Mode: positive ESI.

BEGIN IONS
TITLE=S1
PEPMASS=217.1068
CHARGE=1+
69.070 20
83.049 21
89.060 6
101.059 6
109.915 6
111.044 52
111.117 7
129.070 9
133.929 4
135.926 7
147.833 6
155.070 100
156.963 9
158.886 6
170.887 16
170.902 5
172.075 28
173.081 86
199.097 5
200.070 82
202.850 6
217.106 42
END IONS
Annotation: Tentatively Lactone G (AA-DEG), O=C1CCCCC(=O)OCCOCCO1 or a related isomer (C10H16O5, [M+H]+). Confidence 0.63. tR 2.2 min.
Ranked candidates: 0.31 Lactone G (AA-DEG), O=C1CCCCC(=O)OCCOCCO1 as [M+H]+; 0.07 bis(2-hydroxyethyl) hexanedioate, O=C(CCCCC(=O)OCCO)OCCO as [M+H-H2O]+; 0.06 6-[2-(2-hydroxyethoxy)ethoxy]-6-oxohexanoic acid, O=C(O)CCCCC(=O)OCCOCCO as [M+H-H2O]+; 0.56 none of these
Peak assignments: m/z 69.070 C5H9+ loss of C5H8O5; m/z 83.049 C5H7O+ loss of C5H10O4; m/z 89.060 C4H9O2+ loss of C6H8O3; m/z 101.059 C5H9O2+ loss of C5H8O3; m/z 111.044 C6H7O2+ loss of C4H10O3; m/z 111.117 C8H15+ loss of C2H2O5; m/z 155.070 C8H11O3+ loss of C2H6O2; m/z 173.081 C8H13O4+ loss of C2H4O; m/z 199.097 C10H15O4+ loss of H2O; m/z 217.106 C10H17O5+ precursor

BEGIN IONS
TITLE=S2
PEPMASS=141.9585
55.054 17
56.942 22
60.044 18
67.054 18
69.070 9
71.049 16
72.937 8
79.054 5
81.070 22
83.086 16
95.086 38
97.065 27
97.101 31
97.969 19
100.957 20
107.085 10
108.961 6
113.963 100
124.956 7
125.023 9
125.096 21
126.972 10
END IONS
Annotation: Likely iron adduct ion: FeC3H4NO2+. Confidence 0.97. tR 2.2 min.

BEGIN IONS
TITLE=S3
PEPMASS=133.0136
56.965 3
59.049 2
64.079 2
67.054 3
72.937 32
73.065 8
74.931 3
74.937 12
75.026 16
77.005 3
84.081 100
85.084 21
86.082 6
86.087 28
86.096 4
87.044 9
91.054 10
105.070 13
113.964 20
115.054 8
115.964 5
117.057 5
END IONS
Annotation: No formula scored well. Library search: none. tR 2.2 min.

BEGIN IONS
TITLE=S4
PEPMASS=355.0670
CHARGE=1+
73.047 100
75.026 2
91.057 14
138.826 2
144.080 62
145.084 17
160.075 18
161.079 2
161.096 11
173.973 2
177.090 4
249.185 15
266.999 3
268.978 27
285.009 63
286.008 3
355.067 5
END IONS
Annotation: Likely siloxane background ion. Confidence 0.95. tR 2.2 min.

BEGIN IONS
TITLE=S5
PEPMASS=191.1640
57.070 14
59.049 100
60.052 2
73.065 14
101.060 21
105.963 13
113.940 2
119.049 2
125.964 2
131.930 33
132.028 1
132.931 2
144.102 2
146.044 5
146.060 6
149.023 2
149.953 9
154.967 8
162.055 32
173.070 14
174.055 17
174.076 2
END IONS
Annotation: Ion C10H23O3+, likely [M+H]+ of C10H22O3; structure open. Likely class: Organooxygen compounds. Confidence 0.78. tR 2.2 min.
Ranked candidates for C10H22O3 [M+H]+: 0.18 1-(1-butoxypropan-2-yloxy)propan-2-ol, CCCCOCC(C)OCC(C)O; 0.05 2-(2-butoxypropoxy)propan-1-ol, CCCCOC(C)COC(C)CO; 0.77 none of these
Peak assignments: m/z 57.070 C4H9+ loss of C6H14O3; m/z 59.049 C3H7O+ loss of C7H16O2; m/z 73.065 C4H9O+ loss of C6H14O2; m/z 101.060 C5H9O2+ loss of C5H14O

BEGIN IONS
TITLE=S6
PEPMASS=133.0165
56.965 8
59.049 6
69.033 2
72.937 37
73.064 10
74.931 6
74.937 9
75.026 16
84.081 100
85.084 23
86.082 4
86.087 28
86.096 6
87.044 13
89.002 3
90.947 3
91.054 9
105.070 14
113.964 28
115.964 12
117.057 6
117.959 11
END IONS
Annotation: No formula scored well. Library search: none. tR 2.2 min.

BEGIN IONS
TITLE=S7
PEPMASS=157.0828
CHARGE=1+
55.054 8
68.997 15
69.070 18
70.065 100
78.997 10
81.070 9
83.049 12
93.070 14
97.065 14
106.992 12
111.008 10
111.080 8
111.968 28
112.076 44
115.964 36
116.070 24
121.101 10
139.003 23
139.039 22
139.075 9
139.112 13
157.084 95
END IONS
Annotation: By mass alone: 116.070 C5H10NO2+, 112.076 C6H10NO+, 83.049 C5H7O+. No formula scored well. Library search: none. tR 2.2 min.

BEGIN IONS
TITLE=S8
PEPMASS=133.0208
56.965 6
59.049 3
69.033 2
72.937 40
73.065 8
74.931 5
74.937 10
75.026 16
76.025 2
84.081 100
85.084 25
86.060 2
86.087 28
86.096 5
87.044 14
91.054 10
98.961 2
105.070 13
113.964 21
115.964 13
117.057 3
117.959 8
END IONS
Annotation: By mass alone: 87.044 C4H7O2+. No formula scored well. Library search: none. tR 2.3 min.

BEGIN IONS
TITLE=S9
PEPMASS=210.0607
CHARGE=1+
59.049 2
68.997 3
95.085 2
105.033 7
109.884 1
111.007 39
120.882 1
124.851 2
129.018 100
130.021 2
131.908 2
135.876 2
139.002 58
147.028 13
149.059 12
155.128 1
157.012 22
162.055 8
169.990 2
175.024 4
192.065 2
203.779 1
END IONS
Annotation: Likely Citric acid, O=C(O)CC(O)(CC(=O)O)C(=O)O (C6H8O7, [M+NH4]+). Likely class: Carboxylic acids and derivatives. Confidence 0.81. tR 2.3 min.
Ranked candidates for C6H8O7 [M+NH4]+: 0.81 Citric acid, O=C(O)CC(O)(CC(=O)O)C(=O)O; 0.19 none of these
Peak assignments: m/z 111.007 C5H3O3+ loss of CH9NO4; m/z 129.018 C5H5O4+ loss of CH7NO3; m/z 147.028 C5H7O5+ loss of CH5NO2; m/z 157.012 C6H5O5+ loss of 2 H2O + NH3

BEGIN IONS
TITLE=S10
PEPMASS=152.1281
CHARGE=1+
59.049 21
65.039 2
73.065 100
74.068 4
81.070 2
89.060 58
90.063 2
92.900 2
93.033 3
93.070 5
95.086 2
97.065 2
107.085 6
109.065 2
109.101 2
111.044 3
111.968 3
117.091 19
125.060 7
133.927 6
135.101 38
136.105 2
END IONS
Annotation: Tentatively 2-(2-Ethoxyethoxy)ethanol, CCOCCOCCO (C6H14O3, [M+NH4]+). Likely class: Organooxygen compounds. Confidence 0.54. tR 2.3 min.
Ranked candidates for C6H14O3 [M+NH4]+: 0.54 2-(2-Ethoxyethoxy)ethanol, CCOCCOCCO; 0.46 none of these
Peak assignments: m/z 59.049 C3H7O+ loss of C3H11NO2; m/z 73.065 C4H9O+ loss of C2H9NO2; m/z 89.060 C4H9O2+ loss of C2H9NO; m/z 117.091 C6H13O2+ loss of H2O + NH3; m/z 135.101 C6H15O3+ loss of NH3

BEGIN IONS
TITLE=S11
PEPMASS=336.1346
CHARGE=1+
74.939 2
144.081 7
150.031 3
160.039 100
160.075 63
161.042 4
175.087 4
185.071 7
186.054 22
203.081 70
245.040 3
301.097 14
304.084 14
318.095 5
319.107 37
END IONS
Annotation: Precursor loses NH3 to 319.107, H2O + NH3 to 301.097. Formula candidates: C19H18N3O3+ (score 0.71, explains 84%). If right, neutral C19H17N3O3, [M+H]+. Assuming C19H18N3O3+: fragment formulas: 319.107 C19H15N2O3+, 301.097 C19H13N2O2+, 203.081 C11H11N2O2+, 186.054 C11H8NO2+, 185.071 C11H9N2O+, 175.087 C10H11N2O+, 160.075 C10H10NO+, 160.039 C9H6NO2+, 144.081 C10H10N+. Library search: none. tR 2.3 min.

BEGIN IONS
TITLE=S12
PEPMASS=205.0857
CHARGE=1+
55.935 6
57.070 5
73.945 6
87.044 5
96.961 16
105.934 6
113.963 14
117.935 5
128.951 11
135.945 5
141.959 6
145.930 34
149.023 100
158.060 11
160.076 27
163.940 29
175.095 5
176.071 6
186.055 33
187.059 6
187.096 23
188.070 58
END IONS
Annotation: Ion formula probably C12H13O3+. Much of the strong signal is not assigned to this ion. tR 2.3 min.

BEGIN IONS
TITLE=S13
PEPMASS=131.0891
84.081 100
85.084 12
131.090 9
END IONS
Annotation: Ion C6H12NO2+, likely [M+H]+ of C6H11NO2; structure open. The selected precursor is its M+1 isotope peak. Confidence 0.91. tR 2.3 min.

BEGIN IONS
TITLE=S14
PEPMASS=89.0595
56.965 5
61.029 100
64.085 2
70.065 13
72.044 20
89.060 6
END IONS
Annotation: Precursor loses C2H4 to 61.029. By mass alone: 61.029 C2H5O2+. No formula scored well. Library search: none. tR 2.3 min.

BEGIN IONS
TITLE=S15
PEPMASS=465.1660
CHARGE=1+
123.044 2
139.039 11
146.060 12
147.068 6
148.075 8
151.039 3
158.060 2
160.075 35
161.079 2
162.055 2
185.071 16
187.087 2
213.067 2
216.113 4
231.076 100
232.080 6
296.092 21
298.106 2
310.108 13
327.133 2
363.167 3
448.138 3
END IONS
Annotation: By mass alone: 139.039 C7H7O3+. No formula scored well. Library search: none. tR 2.3 min.

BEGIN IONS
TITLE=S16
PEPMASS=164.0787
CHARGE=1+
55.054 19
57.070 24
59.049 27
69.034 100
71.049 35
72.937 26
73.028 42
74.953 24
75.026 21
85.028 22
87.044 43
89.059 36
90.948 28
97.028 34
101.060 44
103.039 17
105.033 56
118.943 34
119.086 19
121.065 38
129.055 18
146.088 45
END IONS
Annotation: By mass alone: 103.039 C4H7O3+, 89.059 C4H9O2+, 87.044 C4H7O2+, 85.028 C4H5O2+, 71.049 C4H7O+, 69.034 C4H5O+, 59.049 C3H7O+, 57.070 C4H9+, 55.054 C4H7+. Often a marker: 89.059 (polyethylene glycol unit); isomers are possible. No formula scored well. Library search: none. tR 2.3 min.

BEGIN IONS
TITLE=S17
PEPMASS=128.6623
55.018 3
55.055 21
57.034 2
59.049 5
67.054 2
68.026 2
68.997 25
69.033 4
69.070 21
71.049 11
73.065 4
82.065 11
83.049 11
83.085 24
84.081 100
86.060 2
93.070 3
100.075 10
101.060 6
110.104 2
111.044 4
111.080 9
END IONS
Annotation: No formula scored well. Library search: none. tR 2.3 min.

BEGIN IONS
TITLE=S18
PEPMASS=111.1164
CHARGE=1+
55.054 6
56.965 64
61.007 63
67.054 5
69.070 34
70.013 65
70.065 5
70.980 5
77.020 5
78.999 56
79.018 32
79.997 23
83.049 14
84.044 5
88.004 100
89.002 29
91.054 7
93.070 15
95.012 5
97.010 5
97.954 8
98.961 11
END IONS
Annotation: Ion formula probably C8H15+. This scan alone may not settle the call. Much of the strong signal is not assigned to this ion. tR 2.4 min.

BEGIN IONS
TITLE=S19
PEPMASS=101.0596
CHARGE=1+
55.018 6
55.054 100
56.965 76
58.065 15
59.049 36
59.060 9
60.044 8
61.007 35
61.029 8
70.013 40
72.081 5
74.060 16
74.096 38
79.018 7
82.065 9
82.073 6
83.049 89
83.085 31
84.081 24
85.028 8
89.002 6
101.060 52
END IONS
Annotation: Precursor loses H2O to 83.049, C2H2O to 59.049, CH2O2 to 55.054. By mass alone: 85.028 C4H5O2+, 83.049 C5H7O+, 61.029 C2H5O2+, 60.044 C2H6NO+, 59.060 C2H7N2+, 59.049 C3H7O+, 55.054 C4H7+, 55.018 C3H3O+. No formula scored well. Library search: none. tR 2.4 min.

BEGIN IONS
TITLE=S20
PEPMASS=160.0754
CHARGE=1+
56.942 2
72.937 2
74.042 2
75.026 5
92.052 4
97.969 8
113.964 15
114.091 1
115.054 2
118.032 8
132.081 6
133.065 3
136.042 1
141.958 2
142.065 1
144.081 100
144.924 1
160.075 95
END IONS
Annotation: Ion formula probably C10H10NO+. tR 2.4 min.

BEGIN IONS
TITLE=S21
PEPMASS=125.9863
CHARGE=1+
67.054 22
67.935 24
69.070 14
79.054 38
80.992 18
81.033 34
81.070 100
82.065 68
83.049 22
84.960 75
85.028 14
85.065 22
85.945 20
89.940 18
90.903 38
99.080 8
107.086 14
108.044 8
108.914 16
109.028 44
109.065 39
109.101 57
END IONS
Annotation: No formula scored well. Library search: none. tR 2.4 min.

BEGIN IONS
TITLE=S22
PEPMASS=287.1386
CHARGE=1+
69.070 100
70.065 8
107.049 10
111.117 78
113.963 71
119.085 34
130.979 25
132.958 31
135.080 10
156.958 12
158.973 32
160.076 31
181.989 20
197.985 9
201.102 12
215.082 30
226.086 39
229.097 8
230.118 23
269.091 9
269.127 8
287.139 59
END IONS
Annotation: Ion C16H19N2O3+, likely [M+H]+ of C16H18N2O3; structure open. Confidence 0.81. tR 2.4 min.
Peak assignments: m/z 69.070 C5H9+; m/z 70.065 C4H8N+; m/z 107.049 C7H7O+ loss of C9H12N2O2; m/z 111.117 C8H15+ loss of C8H4N2O3; m/z 119.085 C9H11+ loss of C7H8N2O3; m/z 135.080 C9H11O+ loss of C7H8N2O2; m/z 160.076 C10H10NO+ loss of C6H9NO2; m/z 201.102 C12H13N2O+ loss of C4H6O2; m/z 215.082 C12H11N2O2+ loss of C4H8O; m/z 226.086 C14H12NO2+ loss of C2H7NO; m/z 229.097 C13H13N2O2+ loss of C3H6O; m/z 230.118 C14H16NO2+ loss of C2H3NO; m/z 269.127 C16H17N2O2+ loss of H2O; m/z 287.139 C16H19N2O3+ precursor

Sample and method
Listed for the study as a whole: Aspergillaceae sp., Meruliaceae sp.
Acquired on: Q Exactive Plus
Extract: 50/50 methanol/water
Material: unwetted wood shavings
Study: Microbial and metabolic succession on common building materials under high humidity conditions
